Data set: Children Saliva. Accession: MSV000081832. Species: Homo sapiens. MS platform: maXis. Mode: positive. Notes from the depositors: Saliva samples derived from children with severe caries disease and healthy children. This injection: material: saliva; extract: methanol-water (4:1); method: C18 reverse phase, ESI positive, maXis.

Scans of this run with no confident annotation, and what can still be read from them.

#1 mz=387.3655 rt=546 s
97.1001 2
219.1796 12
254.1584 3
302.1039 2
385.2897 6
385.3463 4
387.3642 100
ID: Best ion formula, uncertain: C27H47O+. This scan alone may not settle the call.

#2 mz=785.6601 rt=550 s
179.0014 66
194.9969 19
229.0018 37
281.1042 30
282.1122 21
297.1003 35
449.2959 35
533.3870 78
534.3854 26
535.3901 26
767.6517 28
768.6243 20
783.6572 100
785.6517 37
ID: Best ion formula, uncertain: C50H89O6+. This scan alone may not settle the call. Some main peaks are unassigned, so the spectrum may be mixed.

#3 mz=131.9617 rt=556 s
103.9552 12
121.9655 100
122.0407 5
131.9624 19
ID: Reads as inorganic or metal-containing ion. This scan alone may not settle the call. Estimated probability 0.76.

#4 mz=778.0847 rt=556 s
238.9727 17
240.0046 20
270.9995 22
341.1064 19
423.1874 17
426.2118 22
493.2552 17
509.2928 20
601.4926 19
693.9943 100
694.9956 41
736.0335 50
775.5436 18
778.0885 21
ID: Neutral losses: C3H6 to 736.0335.

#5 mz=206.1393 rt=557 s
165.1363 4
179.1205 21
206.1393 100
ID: Ion formula C9H20NO4+; adduct and structure open. This scan alone may not settle the call.

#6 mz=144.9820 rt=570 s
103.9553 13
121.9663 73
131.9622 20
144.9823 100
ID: Reads as inorganic or metal-containing ion. Estimated probability 0.80.

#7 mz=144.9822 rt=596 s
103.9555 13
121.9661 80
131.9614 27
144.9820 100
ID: Best ion formula, uncertain: C2H7ClO3P+. This scan alone may not settle the call. Some main peaks are unassigned, so the spectrum may be mixed.

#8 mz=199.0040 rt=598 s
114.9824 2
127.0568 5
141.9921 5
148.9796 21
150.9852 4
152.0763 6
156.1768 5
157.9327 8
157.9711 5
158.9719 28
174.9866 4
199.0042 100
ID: Reads as inorganic or metal-containing ion. This scan alone may not settle the call. Estimated probability 0.78.
